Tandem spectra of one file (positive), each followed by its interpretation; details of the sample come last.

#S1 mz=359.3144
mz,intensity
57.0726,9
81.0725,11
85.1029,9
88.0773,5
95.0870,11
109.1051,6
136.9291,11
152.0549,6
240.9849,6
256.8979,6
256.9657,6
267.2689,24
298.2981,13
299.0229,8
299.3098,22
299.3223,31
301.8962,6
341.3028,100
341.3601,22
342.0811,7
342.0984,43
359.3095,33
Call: Ion formula C21H43O4+; adduct and structure open. A better scan would help confirm this. It comes off at 3.7 min.

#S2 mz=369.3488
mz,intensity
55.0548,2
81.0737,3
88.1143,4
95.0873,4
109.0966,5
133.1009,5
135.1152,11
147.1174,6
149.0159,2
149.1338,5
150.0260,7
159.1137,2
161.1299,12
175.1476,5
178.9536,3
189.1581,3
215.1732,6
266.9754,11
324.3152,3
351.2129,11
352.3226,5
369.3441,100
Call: Losses from the precursor: NH3 to 352.3226. Fragments with one fitting formula: 147.1174 C11H15+, 133.1009 C10H13+, 55.0548 C4H7+. It comes off at 3.7 min.

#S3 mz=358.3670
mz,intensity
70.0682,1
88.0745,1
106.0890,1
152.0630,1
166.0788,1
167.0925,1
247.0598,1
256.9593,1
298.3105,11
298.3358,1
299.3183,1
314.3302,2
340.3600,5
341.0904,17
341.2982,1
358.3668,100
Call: Ion formula C22H48NO2+; adduct and structure open. It comes off at 3.7 min.

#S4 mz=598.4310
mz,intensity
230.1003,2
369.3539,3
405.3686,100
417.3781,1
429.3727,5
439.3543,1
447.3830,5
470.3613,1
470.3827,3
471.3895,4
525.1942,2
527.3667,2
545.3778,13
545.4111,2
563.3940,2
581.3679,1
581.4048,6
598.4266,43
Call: Best ion formula, uncertain: C33H60NO8+. A better scan would help confirm this. It comes off at 3.9 min.

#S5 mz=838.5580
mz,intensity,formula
184.0732,14,C5H15NO4P+
632.3910,1,
655.4869,1,
738.4657,1,
779.4883,1,
802.5304,16,
820.5441,35,C46H79NO9P+ (loss of H2O)
838.5547,100,C46H81NO10P+ precursor
Call: A weak lead: PC 38:6;O2, C46H80NO10P, [M+H]+. It comes off at 3.6 min.

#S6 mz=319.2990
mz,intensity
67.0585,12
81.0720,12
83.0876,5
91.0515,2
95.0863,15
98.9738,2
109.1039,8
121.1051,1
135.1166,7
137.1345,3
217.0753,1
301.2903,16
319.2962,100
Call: Losses from the precursor: H2O to 301.2903. Fragments with one fitting formula: 135.1166 C10H15+, 95.0863 C7H11+. It comes off at 3.9 min.

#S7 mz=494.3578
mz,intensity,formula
102.1298,1,
103.1313,1,
104.0693,1,
155.0056,1,
198.0505,1,
322.3446,27,C22H44N+
340.3573,14,C22H46NO+
374.2707,4,
392.2778,2,
420.3260,4,C22H47NO4P+ (loss of C3H6O2)
434.2929,11,
451.3130,1,
451.3307,1,
476.3492,13,C25H51NO5P+ (loss of H2O)
476.4175,1,
492.7804,1,
494.3572,100,C25H53NO6P+ precursor
Call: Likely the lipid LPE O-20:1 (C25H52NO6P, [M+H]+). It comes off at 3.9 min.

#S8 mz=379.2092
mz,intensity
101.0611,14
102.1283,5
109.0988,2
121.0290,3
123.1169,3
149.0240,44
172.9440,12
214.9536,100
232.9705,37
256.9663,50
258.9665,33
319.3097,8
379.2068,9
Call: Best ion formula, uncertain: C21H31O6+. Another ion of the same compound would help confirm this. Some main peaks are unassigned, so the spectrum may be mixed. It comes off at 3.5 min.

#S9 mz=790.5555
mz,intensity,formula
184.0729,18,C5H15NO4P+
650.4377,1,
690.4656,2,C36H69NO9P+
772.5445,25,C42H79NO9P+ (loss of H2O)
788.0098,1,
790.5543,100,C42H81NO10P+ precursor
Call: Best ion formula, uncertain: C42H81NO10P+. Likely class: Glycerophospholipids. It comes off at 3.5 min.

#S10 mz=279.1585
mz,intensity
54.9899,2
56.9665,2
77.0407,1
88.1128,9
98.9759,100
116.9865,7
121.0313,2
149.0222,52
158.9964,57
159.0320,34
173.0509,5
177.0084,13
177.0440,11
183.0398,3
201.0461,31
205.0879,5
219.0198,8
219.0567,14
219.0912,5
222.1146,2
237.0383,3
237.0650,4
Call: Likely calcium adduct ion: CaC10H27N2O4+. It comes off at 3.9 min.

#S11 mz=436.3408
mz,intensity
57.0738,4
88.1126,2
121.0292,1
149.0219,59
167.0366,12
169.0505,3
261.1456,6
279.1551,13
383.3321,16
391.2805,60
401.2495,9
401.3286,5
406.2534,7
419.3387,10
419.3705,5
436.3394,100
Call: Best ion formula, uncertain: C26H46NO4+. A better scan would help confirm this. It comes off at 3.8 min.

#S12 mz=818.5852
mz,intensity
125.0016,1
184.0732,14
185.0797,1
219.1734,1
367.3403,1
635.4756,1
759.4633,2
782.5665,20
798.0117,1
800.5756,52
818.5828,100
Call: Losses from the precursor: H2O to 800.5756, 2 H2O to 782.5665. It comes off at 3.6 min.

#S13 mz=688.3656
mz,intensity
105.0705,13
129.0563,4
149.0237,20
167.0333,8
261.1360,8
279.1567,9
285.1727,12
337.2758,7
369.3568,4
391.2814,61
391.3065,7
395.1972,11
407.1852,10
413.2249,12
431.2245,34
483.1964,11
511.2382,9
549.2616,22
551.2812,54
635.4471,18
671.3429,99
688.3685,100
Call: Losses from the precursor: NH3 to 671.3429. Fragments with one fitting formula: 105.0705 C8H9+. It comes off at 3.7 min.

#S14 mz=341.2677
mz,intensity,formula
57.0721,6,
71.0145,5,
71.0889,9,
81.0705,3,
91.0554,2,
98.9776,2,
99.0080,94,C4H3O3+
112.9248,1,
113.1324,4,C8H17+ from *CC(CC)CCCC
117.0178,100,C4H5O4+
152.0620,5,
158.9964,3,
160.9920,1,
165.0640,9,
167.0834,3,
229.0324,3,
229.1433,31,C12H21O4+ from *OC(=O)C=CC(=O)OCC(CC)CCCC
265.0576,2,
265.0726,1,
267.2727,2,
296.2860,3,
341.2670,38,C20H37O4+ precursor
Call: [M+H]+ of C20H36O4, probably Bis(2-ethylhexyl), CCCCC(CC)COC(=O)C=CC(=O)OCC(CC)CCCC. Likely class: Fatty Acyls. It comes off at 3.5 min.
Chance of each structure for C20H36O4 [M+H]+: Bis(2-ethylhexyl), CCCCC(CC)COC(=O)C=CC(=O)OCC(CC)CCCC 79%; something else 21%

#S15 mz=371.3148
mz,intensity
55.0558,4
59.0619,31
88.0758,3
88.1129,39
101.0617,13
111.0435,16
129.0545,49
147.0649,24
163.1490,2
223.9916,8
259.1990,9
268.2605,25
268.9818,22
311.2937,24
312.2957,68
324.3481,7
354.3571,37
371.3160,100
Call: Ion formula C22H43O4+; adduct and structure open. A better scan would help confirm this. It comes off at 3.5 min.

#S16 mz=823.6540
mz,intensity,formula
184.0732,1,
423.3215,100,C27H44NaO2+
441.3319,11,C27H46NaO3+
805.5497,2,
823.6524,94,C54H88NaO4+ precursor
Call: Best ion formula, uncertain: C54H88NaO4+. It comes off at 3.8 min.

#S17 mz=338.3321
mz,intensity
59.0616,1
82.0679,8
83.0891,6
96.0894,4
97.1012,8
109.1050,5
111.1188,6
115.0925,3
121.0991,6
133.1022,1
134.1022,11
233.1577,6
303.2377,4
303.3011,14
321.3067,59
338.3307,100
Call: Losses from the precursor: NH3 to 321.3067. Fragments with one fitting formula: 97.1012 C7H13+. It comes off at 3.9 min.

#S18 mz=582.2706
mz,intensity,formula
159.0758,2,
175.0149,1,
215.1411,4,
223.0504,7,
279.1151,7,
291.1902,1,
335.1734,2,
397.0677,2,
397.2842,1,
453.1195,10,C21H27O7P2+
509.1830,30,C25H35O7P2+ (loss of C4H11N)
565.2433,100,C29H43O7P2+ (loss of NH3)
565.2925,2,
565.4894,1,
582.2764,12,C29H46NO7P2+ precursor
Call: Best ion formula, uncertain: C29H46NO7P2+. It comes off at 3.5 min.

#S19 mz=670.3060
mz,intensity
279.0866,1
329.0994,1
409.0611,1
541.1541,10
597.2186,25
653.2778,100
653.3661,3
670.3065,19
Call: Tentative formulas, best first: C32H48NO14+ (93% of fragment height). It comes off at 3.7 min.

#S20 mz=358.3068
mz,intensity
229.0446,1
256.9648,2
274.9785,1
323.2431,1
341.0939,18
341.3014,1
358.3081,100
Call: Ion formula C22H41NNaO+; adduct and structure open. Another ion of the same compound would help confirm this. It comes off at 3.9 min.

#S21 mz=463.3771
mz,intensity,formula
83.0877,2,
137.0644,6,
139.0755,7,C8H11O2+
165.0522,3,
167.0714,5,C9H11O3+
177.0909,29,C11H13O2+
179.0664,5,
181.0844,4,
189.1212,5,
195.1129,2,
319.2314,6,
385.3103,3,
399.3555,10,
403.3139,3,
403.3546,35,C27H47O2+ (loss of C2H4O2)
417.3724,13,C28H49O2+ (loss of CH2O2)
427.3564,22,C29H47O2+ (loss of 2 H2O)
435.3787,4,
443.9354,3,
445.3673,89,C29H49O3+ (loss of H2O)
446.1312,6,
463.3786,100,C29H51O4+ precursor
Call: Likely formula C29H50O4 ([M+H]+, ion C29H51O4+). It comes off at 3.5 min.
Chance of each structure for C29H50O4 [M+H]+: CC1=C(C)C(=O)C2(CCC(C)(O)CCCC(C)CCCC(C)CCCC(C)C)OC2(C)C1=O 12%; Alpha-Tocospiro A, CC(=O)C1(O)C(C)=C(C)C(=O)C12CCC(C)(CCCC(C)CCCC(C)CCCC(C)C)O2 11%; CC1=C(CCC(C)(O)CCCC(C)CCCC(C)CCCC(C)C)C(=O)C2(C)OC2(C)C1=O 11%; CC(=O)C12OC(C)(CCCC(C)CCCC(C)CCCC(C)C)CCC1(O)C(=O)C(C)=C2C 5%; CC1=C2CCC(C)(CCCC(C)CCCC(C)CCCC(C)C)OC23OC3(C)C(C)(O)C1=O 3%; something else 58%

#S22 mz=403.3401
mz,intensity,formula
57.0726,2,
59.0605,1,
71.0856,2,
97.1000,3,
119.0752,1,
137.0834,2,
149.0255,3,
256.1642,3,
267.2685,4,
343.1815,2,
385.3293,100,C23H45O4+ (loss of H2O)
386.3485,1,
Call: [M+H]+ of C23H46O5; a weak lead is [3-hydroxy-2,2-bis(hydroxymethyl)propyl] octadecanoate, CCCCCCCCCCCCCCCCCC(=O)OCC(CO)(CO)CO or something close to it. Likely class: Fatty Acyls. It comes off at 3.5 min.
Chance of each structure for C23H46O5 [M+H]+: [3-hydroxy-2,2-bis(hydroxymethyl)propyl] octadecanoate, CCCCCCCCCCCCCCCCCC(=O)OCC(CO)(CO)CO 22%; CC(CCC(C(=O)OCC(CO)(CO)CO)C(C)CC(C)(C)C)CC(C)(C)C 6%; something else 72%

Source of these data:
Species: Rattus norvegicus
Feeding state: Fast
Method: reversed phase LC-QTOF
Treatment: caloric restriction 40%
Genotype: low capacity runner
Time: 52 weeks of diet
Material: plasma
Project: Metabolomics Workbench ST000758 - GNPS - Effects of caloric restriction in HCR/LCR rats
